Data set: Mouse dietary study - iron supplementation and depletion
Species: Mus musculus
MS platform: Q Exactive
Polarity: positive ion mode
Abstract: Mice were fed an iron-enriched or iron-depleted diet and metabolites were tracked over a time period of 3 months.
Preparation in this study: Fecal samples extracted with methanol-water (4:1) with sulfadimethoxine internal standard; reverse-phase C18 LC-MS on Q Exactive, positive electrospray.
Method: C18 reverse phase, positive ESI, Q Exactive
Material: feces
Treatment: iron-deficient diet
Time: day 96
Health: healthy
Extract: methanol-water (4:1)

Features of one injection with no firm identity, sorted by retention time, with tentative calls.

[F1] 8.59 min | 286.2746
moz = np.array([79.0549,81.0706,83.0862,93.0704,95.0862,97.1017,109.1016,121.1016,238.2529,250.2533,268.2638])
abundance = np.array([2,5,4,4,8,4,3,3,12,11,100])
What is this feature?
Ion C17H36NO2+, likely [M+H]+ of C17H35NO2; structure open. Likely class: Organooxygen compounds. (p = 1.00).
Fragment ions: 268.2638 C17H34NO+ (H2O lost); 250.2533 C17H32N+ (2 H2O lost); 238.2529 C16H32N+ (CH4O2 lost); 95.0862 C7H11+ (C10H25NO2 lost); 83.0862 C6H11+; 81.0706 C6H9+

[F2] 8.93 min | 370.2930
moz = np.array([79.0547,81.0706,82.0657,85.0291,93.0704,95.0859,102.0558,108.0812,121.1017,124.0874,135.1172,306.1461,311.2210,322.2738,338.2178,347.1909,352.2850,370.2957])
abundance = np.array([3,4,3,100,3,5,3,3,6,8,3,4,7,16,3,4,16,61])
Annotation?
Ion C21H40NO4+, likely [M]+ of C21H40NO4; structure open. (p = 0.82).
Fragment ions: 370.2957 C21H40NO4+ precursor; 352.2850 C21H38NO3+ (H2O lost); 322.2738 C20H36NO2+ (CH4O2 lost); 121.1017 C9H13+; 95.0859 C7H11+; 85.0291 C4H5O2+

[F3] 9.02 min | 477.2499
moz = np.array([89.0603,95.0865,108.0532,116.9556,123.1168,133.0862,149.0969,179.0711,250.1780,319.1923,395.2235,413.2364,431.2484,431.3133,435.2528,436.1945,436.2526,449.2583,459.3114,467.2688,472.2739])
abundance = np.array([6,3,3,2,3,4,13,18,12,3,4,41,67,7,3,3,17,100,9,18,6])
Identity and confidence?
Fragments with one fitting formula: 149.0969 C10H13O+, 89.0603 C4H9O2+. No confident formula. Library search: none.

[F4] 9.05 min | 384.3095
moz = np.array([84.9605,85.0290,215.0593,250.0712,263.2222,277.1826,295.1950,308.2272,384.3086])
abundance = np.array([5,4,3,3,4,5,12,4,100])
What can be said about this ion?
Tentative composition C20H43NNaO4+. Another ion of the same compound would help confirm this.

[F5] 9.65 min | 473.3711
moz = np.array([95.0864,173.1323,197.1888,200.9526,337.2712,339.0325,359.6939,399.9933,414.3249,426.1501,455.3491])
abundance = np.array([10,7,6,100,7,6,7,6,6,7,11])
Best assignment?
Fragments with one fitting formula: 173.1323 C13H17+, 95.0864 C7H11+. No confident formula. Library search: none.

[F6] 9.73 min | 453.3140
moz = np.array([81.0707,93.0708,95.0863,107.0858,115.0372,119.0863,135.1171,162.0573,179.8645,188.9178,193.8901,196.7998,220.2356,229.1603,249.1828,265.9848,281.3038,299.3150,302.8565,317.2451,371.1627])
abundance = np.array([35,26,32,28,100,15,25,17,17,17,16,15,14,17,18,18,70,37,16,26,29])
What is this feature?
Fragments with one fitting formula: 135.1171 C10H15+, 119.0863 C9H11+, 107.0858 C8H11+, 95.0863 C7H11+, 93.0708 C7H9+, 81.0707 C6H9+. No confident formula. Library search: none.

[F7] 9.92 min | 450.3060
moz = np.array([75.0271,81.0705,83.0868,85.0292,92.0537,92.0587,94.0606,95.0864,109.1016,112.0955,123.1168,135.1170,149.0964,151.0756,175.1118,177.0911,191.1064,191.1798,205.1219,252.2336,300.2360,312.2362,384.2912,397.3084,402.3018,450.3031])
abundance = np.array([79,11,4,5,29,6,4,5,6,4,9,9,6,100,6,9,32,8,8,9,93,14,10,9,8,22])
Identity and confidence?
Ion C26H44NO3S+, likely [M+H]+ of C26H43NO3S; structure open. (p = 0.83).
Fragment ions: 450.3031 C26H44NO3S+ precursor; 402.3018 C25H40NO3+ (CH4S lost); 384.2912 C25H38NO2+ (CH6OS lost); 312.2362 C18H34NOS+ (C8H10O2 lost); 300.2360 C17H34NOS+ (C9H10O2 lost); 252.2336 C16H30NO+ (C10H14O2S lost); 191.1798 C14H23+; 191.1064 C12H15O2+; 177.0911 C11H13O2+; 175.1118 C12H15O+; 151.0756 C9H11O2+; 149.0964 C10H13O+; 135.1170 C10H15+; 123.1168 C9H15+; 109.1016 C8H13+; 95.0864 C7H11+; 92.0537 C3H10NS+; 85.0292 C4H5O2+; 81.0705 C6H9+; 75.0271 C3H7S+

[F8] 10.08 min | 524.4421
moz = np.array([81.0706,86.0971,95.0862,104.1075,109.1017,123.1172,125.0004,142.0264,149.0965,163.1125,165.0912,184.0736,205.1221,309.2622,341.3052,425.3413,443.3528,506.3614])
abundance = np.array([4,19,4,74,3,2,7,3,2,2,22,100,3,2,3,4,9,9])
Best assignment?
Fragments with one fitting formula: 104.1075 C5H14NO+, 86.0971 C5H12N+. Possible markers: 104.1075 (choline). No confident formula. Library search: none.

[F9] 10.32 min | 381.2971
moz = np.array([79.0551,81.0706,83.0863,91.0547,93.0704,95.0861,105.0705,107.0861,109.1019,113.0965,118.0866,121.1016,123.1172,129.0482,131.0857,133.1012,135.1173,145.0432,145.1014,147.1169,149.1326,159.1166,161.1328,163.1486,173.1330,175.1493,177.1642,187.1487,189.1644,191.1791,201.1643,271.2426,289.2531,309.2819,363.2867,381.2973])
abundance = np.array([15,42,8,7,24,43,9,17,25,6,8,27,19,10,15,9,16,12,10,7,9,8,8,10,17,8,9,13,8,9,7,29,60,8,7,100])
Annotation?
Losses from the precursor: H2O to 363.2867. Fragments with one fitting formula: 173.1330 C13H17+, 163.1486 C12H19+, 161.1328 C12H17+, 159.1166 C12H15+, 149.1326 C11H17+, 147.1169 C11H15+, 145.1014 C11H13+, 135.1173 C10H15+, 133.1012 C10H13+, 131.0857 C10H11+, 123.1172 C9H15+, 121.1016 C9H13+, 118.0866 C5H12NO2+, 113.0965 C7H13O+, 109.1019 C8H13+, 107.0861 C8H11+, 105.0705 C8H9+, 95.0861 C7H11+, 93.0704 C7H9+, 91.0547 C7H7+, 83.0863 C6H11+, 81.0706 C6H9+, 79.0551 C6H7+. No confident formula. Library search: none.

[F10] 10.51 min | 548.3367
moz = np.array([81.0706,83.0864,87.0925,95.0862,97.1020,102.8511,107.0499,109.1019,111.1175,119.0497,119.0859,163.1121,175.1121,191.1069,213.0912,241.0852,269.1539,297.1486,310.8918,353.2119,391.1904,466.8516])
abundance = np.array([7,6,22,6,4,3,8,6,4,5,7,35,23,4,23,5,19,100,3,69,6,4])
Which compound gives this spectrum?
Fragments with one fitting formula: 119.0859 C9H11+, 109.1019 C8H13+, 107.0499 C7H7O+, 95.0862 C7H11+, 87.0925 C4H11N2+, 83.0864 C6H11+, 81.0706 C6H9+. No confident formula. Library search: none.

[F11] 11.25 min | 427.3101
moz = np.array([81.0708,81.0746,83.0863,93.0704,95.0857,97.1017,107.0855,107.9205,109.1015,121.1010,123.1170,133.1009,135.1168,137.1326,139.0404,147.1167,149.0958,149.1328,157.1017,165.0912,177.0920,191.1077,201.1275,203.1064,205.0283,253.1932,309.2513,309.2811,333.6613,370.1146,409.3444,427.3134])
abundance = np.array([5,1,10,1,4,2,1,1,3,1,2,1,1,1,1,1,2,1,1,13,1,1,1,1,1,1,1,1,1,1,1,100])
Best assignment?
Fragments with one fitting formula: 157.1017 C12H13+, 149.1328 C11H17+, 147.1167 C11H15+, 137.1326 C10H17+, 135.1168 C10H15+, 133.1009 C10H13+, 123.1170 C9H15+, 121.1010 C9H13+, 109.1015 C8H13+, 107.0855 C8H11+, 97.1017 C7H13+, 95.0857 C7H11+, 93.0704 C7H9+, 83.0863 C6H11+, 81.0708 C6H9+. No confident formula. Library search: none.
